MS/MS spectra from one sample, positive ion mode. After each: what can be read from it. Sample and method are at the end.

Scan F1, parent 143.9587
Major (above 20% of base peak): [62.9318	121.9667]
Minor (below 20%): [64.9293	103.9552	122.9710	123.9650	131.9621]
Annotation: Reads as inorganic or metal-containing ion. Confidence 0.80. RT 13.0 min.

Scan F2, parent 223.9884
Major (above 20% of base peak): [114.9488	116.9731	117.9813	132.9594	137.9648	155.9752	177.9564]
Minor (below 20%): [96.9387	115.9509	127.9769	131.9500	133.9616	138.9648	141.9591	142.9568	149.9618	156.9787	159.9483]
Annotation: Reads as inorganic or metal-containing ion. Confidence 0.80. RT 13.2 min.

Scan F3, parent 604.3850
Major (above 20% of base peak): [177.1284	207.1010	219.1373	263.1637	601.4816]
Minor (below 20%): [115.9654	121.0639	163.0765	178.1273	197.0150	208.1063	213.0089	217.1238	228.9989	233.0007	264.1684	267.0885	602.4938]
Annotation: Likely Cc1cc(CCC(=O)OCCOCCOCCOC(=O)CCc2cc(C)c(O)c(C(C)(C)C)c2)cc(C(C)(C)C)c1O or a close isomer (C34H50O8, [M+NH4]+). Confidence 0.89. RT 11.8 min.
Ranked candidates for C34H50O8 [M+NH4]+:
- Cc1cc(CCC(=O)OCCOCCOCCOC(=O)CCc2cc(C)c(O)c(C(C)(C)C)c2)cc(C(C)(C)C)c1O 40%
- other 60%
Peaks:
- 121.0639 C8H9O+
- 177.1284 C12H17O+
- 207.1010 C12H15O3+
- 219.1373 C14H19O2+
- 228.9989 C8H5O8+
- 263.1637 C16H23O3+

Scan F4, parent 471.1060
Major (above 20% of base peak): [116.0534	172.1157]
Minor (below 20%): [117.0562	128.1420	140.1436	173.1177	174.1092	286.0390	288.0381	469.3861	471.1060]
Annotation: Likely aluminium adduct ion: AlC17H25O12Na+. Confidence 0.61. RT 13.1 min.

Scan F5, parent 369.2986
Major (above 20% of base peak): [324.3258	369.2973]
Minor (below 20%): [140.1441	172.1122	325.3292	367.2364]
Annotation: No formula scored well. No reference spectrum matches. RT 12.9 min.

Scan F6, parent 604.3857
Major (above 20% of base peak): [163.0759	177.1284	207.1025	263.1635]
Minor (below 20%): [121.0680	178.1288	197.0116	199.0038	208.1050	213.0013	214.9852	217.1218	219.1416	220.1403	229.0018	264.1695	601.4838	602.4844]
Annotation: Likely Cc1cc(CCC(=O)OCCOCCOCCOC(=O)CCc2cc(C)c(O)c(C(C)(C)C)c2)cc(C(C)(C)C)c1O or a close isomer (C34H50O8, [M+NH4]+). Likely class: Benzene and substituted derivatives. Confidence 0.90. RT 10.7 min.
Ranked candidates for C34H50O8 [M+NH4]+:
- Cc1cc(CCC(=O)OCCOCCOCCOC(=O)CCc2cc(C)c(O)c(C(C)(C)C)c2)cc(C(C)(C)C)c1O 41%
- other 59%
Peaks:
- 163.0759 C10H11O2+
- 177.1284 C12H17O+
- 207.1025 C12H15O3+
- 217.1218 C14H17O2+
- 263.1635 C16H23O3+

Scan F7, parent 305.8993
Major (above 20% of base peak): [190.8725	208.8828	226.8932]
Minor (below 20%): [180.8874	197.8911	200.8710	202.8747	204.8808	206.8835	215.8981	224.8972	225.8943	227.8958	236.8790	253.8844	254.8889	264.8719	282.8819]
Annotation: Reads as inorganic or metal-containing ion. Confidence 0.80. RT 13.2 min.

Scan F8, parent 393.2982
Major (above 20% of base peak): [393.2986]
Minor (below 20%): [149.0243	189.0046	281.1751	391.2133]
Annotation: Tentative composition C22H42NaO4+. RT 11.9 min.

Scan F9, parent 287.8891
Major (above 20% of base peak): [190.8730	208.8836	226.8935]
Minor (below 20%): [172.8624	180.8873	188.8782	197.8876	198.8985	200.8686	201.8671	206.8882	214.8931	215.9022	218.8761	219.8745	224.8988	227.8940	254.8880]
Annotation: Reads as inorganic or metal-containing ion. Confidence 0.80. RT 13.3 min.

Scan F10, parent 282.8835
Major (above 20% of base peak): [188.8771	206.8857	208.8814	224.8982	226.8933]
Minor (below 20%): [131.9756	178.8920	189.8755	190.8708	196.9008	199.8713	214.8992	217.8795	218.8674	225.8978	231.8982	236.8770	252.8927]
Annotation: Reads as inorganic or metal-containing ion. Confidence 0.65. RT 13.2 min.

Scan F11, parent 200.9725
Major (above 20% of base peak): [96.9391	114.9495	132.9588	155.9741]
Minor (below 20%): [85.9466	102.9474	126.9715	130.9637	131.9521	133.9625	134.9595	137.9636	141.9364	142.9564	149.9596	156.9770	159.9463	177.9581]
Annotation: Reads as inorganic or metal-containing ion. Confidence 0.80. RT 13.2 min.

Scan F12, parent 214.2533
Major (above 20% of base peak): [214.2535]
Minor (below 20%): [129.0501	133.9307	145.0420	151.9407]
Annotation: The ion is C14H32N+. RT 11.2 min.

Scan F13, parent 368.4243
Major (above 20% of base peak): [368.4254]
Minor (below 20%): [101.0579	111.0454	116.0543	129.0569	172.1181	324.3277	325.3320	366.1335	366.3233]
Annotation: Tentative composition C25H54N+. A better scan would help confirm this. RT 11.1 min.

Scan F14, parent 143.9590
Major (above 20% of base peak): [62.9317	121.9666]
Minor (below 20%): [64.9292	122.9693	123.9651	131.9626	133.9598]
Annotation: Reads as inorganic or metal-containing ion. Confidence 0.80. RT 11.9 min.

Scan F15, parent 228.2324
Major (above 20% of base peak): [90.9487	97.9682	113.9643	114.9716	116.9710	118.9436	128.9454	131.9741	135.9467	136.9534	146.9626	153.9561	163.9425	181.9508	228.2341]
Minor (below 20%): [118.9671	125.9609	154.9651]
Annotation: Tentative composition C14H30NO+. This spectrum alone may not be enough to confirm it. Some main peaks are unassigned, so the spectrum may be mixed. RT 13.7 min.

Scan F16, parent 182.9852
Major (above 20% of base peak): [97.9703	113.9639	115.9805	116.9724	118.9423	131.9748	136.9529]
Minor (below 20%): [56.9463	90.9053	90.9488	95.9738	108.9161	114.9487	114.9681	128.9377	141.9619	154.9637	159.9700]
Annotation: Reads as inorganic or metal-containing ion. Confidence 0.80. RT 14.0 min.

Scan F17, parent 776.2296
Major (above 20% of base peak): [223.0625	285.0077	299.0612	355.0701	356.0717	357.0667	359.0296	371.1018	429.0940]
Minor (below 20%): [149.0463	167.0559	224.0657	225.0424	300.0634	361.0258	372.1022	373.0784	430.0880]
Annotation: Reads as siloxane background ion. Confidence 0.95. RT 10.5 min.

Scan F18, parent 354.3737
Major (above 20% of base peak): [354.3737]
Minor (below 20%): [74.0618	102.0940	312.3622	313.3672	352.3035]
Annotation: Tentative composition C23H48NO+. RT 10.8 min.

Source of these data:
Mass spectrometer: maXis
Study design: Untargeted LC-MS/MS metabolomics of non-fermented liquid foods and beverages such as sauces, juices, milks and sodas, from the Global FoodOmics project. Samples are ethanol extracts of diverse food items, with blanks and a standard mix as controls.
Run details: method: C18 RP-UHPLC, positive mode, maXis Impact; run type: blank
Dataset: GFOP - Food - Plate8 normalLQ
Tags: Global FoodOmics, GFOP, food, beverage, liquid, metabolome
Accession: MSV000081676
